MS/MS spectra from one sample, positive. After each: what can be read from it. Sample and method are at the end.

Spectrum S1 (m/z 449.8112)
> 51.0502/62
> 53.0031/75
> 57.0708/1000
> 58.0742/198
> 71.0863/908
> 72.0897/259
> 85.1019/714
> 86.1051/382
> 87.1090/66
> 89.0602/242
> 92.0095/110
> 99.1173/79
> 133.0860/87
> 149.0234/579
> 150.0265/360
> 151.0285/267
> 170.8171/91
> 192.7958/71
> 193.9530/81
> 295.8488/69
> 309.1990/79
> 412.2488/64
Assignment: Fragments with one fitting formula: 133.0860 C6H13O3+, 99.1173 C7H15+, 89.0602 C4H9O2+, 85.1019 C6H13+, 71.0863 C5H11+. Commonly read as 89.0602 (polyethylene glycol unit), though other structures fit. No confident formula. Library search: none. Retention 42.0 min.

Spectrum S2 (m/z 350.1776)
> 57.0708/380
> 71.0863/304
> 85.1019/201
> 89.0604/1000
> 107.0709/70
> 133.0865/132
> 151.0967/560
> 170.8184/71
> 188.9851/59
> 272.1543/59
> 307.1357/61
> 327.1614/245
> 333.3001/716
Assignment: Fragments with one fitting formula: 133.0865 C6H13O3+, 107.0709 C4H11O3+, 89.0604 C4H9O2+, 85.1019 C6H13+, 71.0863 C5H11+. Commonly read as 89.0604 (polyethylene glycol unit), though other structures fit. No confident formula. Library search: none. Retention 41.3 min.

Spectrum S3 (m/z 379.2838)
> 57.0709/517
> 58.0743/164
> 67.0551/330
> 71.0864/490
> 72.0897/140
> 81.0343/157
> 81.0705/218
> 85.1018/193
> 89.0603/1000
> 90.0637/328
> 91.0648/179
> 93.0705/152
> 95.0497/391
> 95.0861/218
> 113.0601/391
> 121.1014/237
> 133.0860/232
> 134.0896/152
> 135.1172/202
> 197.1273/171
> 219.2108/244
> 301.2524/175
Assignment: Tentative composition C23H39O4+. Retention 41.4 min.
Chance of each structure for C23H38O4 [M+H]+: Persenone A, CCCCCC=CCC=CCCCCCC=CC(=O)CC(O)COC(C)=O (0.05); CCCCCC1(OC(=O)COC(=O)C(C)CC)C2CC3CC1CC(C)(C3)C2 (0.04); CCC(C)C(=O)OCC(=O)OC1(CCC(C)C)C2CC3CC1CC(C)(C3)C2 (0.04); CCC(C)CC1(OC(=O)COC(=O)C(C)CC)C2CC3CC1CC(C)(C3)C2 (0.04); none of these (0.83)
Peak assignments: m/z 57.0709 C4H9+; m/z 67.0551 C5H7+; m/z 71.0864 C5H11+; m/z 81.0343 C5H5O+; m/z 81.0705 C6H9+; m/z 85.1018 C6H13+; m/z 93.0705 C7H9+; m/z 95.0497 C6H7O+; m/z 95.0861 C7H11+; m/z 113.0601 C6H9O2+; m/z 121.1014 C9H13+; m/z 135.1172 C10H15+; m/z 219.2108 C16H27+

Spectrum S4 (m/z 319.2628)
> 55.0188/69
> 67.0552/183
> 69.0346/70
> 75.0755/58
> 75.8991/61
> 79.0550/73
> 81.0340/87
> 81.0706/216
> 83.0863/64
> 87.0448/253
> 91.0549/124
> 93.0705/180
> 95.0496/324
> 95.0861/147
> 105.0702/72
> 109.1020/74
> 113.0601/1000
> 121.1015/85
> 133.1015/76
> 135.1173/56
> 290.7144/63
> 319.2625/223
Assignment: A weak lead: FA 20:4 methyl ester, C21H34O2, [M+H]+. Retention 41.4 min.
Peak assignments: m/z 55.0188 C3H3O+; m/z 67.0552 C5H7+; m/z 69.0346 C4H5O+; m/z 79.0550 C6H7+; m/z 81.0340 C5H5O+; m/z 81.0706 C6H9+; m/z 83.0863 C6H11+; m/z 87.0448 C4H7O2+; m/z 91.0549 C7H7+; m/z 93.0705 C7H9+; m/z 95.0496 C6H7O+; m/z 95.0861 C7H11+; m/z 105.0702 C8H9+; m/z 109.1020 C8H13+; m/z 113.0601 C6H9O2+; m/z 121.1015 C9H13+; m/z 133.1015 C10H13+; m/z 135.1173 C10H15+; m/z 319.2625 precursor

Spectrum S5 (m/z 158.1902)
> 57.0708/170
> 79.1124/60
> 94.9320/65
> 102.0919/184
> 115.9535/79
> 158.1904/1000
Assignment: The ion is C10H24N+. Retention 41.6 min.

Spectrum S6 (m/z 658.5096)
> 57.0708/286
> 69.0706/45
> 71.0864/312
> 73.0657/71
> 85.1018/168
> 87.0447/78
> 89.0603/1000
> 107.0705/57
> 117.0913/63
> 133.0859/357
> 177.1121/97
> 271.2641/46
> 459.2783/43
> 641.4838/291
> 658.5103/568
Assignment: C33H72NO11+; most likely C33H68O11 as [M+NH4]+. No structure assigned. Likely class: Organooxygen compounds. Retention 40.5 min.
Chance of each structure for C33H68O11 [M+NH4]+: C13-Alcohol-10-ethoxylate, CCCCCCCCCCCCCOCCOCCOCCOCCOCCOCCOCCOCCOCCOCCO (0.21); CCCCCCCCCCCC(C)OCCOCCOCCOCCOCCOCCOCCOCCOCCOCCO (0.20); CC(C)CCCCCCCCCCOCCOCCOCCOCCOCCOCCOCCOCCOCCOCCO (0.05); none of these (0.54)
Peak assignments: m/z 57.0708 C4H9+; m/z 69.0706 C5H9+; m/z 71.0864 C5H11+; m/z 73.0657 C4H9O+; m/z 85.1018 C6H13+; m/z 87.0447 C4H7O2+; m/z 89.0603 C4H9O2+; m/z 107.0705 C4H11O3+; m/z 117.0913 C6H13O2+; m/z 133.0859 C6H13O3+; m/z 177.1121 C8H17O4+; m/z 271.2641 C17H35O2+; m/z 658.5103 precursor

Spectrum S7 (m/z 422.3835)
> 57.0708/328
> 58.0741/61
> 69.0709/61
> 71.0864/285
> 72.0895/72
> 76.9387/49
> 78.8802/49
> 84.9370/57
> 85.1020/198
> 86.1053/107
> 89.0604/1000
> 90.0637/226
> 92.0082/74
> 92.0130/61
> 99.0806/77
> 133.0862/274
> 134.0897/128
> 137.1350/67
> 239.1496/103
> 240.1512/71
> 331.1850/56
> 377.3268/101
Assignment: Tentatively 2-[2-[2-(2-pentadecoxyethoxy)ethoxy]ethoxy]ethanol, CCCCCCCCCCCCCCCOCCOCCOCCOCCO or a related isomer (C23H48O5, [M+NH4]+). Likely class: Organooxygen compounds. Retention 41.3 min.
Chance of each structure for C23H48O5 [M+NH4]+: 2-[2-[2-(2-pentadecoxyethoxy)ethoxy]ethoxy]ethanol, CCCCCCCCCCCCCCCOCCOCCOCCOCCO (0.57); none of these (0.43)
Peak assignments: m/z 57.0708 C4H9+; m/z 69.0709 C5H9+; m/z 71.0864 C5H11+; m/z 85.1020 C6H13+; m/z 99.0806 C6H11O+; m/z 377.3268 C21H45O5+ loss of C2H7N

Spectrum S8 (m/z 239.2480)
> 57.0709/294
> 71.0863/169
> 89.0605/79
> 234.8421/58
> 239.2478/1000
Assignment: C15H31N2+; most likely C15H30N2 as [M+H]+. No structure assigned. Likely class: Organonitrogen compounds. A better scan would help confirm this. Retention 40.7 min.
Chance of each structure for C15H30N2 [M+H]+: 3-(dodecylamino)propanenitrile, CCCCCCCCCCCCNCCC#N (0.17); none of these (0.83)
Peak assignments: m/z 57.0709 C4H9+; m/z 71.0863 C5H11+; m/z 239.2478 precursor

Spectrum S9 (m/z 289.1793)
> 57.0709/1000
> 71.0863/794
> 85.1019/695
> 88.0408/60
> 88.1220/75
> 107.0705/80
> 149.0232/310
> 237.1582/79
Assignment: Fragments with one fitting formula: 107.0705 C4H11O3+, 85.1019 C6H13+. No confident formula. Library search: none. Retention 41.2 min.

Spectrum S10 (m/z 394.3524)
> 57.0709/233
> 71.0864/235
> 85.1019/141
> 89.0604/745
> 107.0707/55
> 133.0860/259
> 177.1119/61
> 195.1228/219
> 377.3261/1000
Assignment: C21H48NO5+; most likely C21H44O5 as [M+NH4]+. No structure assigned. Retention 41.4 min.
Chance of each structure for C21H44O5 [M+NH4]+: 2-[2-[2-(2-tridecoxyethoxy)ethoxy]ethoxy]ethanol, CCCCCCCCCCCCCOCCOCCOCCOCCO (0.30); 2-[2-[2-[2-(11-methyldodecoxy)ethoxy]ethoxy]ethoxy]ethanol, CC(C)CCCCCCCCCCOCCOCCOCCOCCO (0.05); none of these (0.65)
Peak assignments: m/z 57.0709 C4H9+; m/z 71.0864 C5H11+; m/z 85.1019 C6H13+; m/z 107.0707 C4H11O3+; m/z 195.1228 C8H19O5+

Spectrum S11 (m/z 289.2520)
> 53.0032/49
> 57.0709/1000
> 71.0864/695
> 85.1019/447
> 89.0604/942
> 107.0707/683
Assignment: Tentative composition C20H33O+. Retention 41.5 min.
Peak assignments: m/z 53.0032 C3HO+; m/z 57.0709 C4H9+; m/z 71.0864 C5H11+; m/z 85.1019 C6H13+

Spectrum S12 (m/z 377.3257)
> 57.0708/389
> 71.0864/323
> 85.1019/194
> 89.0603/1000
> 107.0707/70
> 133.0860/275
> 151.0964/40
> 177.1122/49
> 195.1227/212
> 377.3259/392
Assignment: Tentatively 2-[2-[2-(2-tridecoxyethoxy)ethoxy]ethoxy]ethanol, CCCCCCCCCCCCCOCCOCCOCCOCCO or a related isomer (C21H44O5, [M+H]+). Retention 41.3 min.
Chance of each structure for C21H44O5 [M+H]+: 2-[2-[2-(2-tridecoxyethoxy)ethoxy]ethoxy]ethanol, CCCCCCCCCCCCCOCCOCCOCCOCCO (0.58); none of these (0.42)
Peak assignments: m/z 57.0708 C4H9+; m/z 71.0864 C5H11+; m/z 85.1019 C6H13+; m/z 107.0707 C4H11O3+; m/z 151.0964 C6H15O4+; m/z 195.1227 C8H19O5+; m/z 377.3259 precursor

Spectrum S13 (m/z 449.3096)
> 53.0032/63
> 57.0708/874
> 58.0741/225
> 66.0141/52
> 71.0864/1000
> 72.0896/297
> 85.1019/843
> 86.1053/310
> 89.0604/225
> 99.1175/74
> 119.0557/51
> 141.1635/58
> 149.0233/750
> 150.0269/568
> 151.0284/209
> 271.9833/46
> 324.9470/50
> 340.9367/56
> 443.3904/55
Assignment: Fragments with one fitting formula: 99.1175 C7H15+, 89.0604 C4H9O2+, 85.1019 C6H13+. Commonly read as 89.0604 (polyethylene glycol unit), though other structures fit. No confident formula. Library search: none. Retention 42.0 min.

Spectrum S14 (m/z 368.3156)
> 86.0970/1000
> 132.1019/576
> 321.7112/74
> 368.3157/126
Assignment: C22H42NO3+; most likely C22H41NO3 as [M+H]+. No structure assigned. Likely class: Carboxylic acids and derivatives. Retention 41.0 min.
Peak assignments: m/z 86.0970 C5H12N+; m/z 132.1019 C6H14NO2+; m/z 368.3157 precursor

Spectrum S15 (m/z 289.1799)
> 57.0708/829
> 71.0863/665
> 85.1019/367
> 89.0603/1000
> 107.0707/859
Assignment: Tentative composition C18H25O3+. Retention 41.7 min.
Peak assignments: m/z 57.0708 C4H9+; m/z 71.0863 C5H11+; m/z 85.1019 C6H13+; m/z 107.0707 C4H11O3+

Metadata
Acquired on: Q Exactive
Run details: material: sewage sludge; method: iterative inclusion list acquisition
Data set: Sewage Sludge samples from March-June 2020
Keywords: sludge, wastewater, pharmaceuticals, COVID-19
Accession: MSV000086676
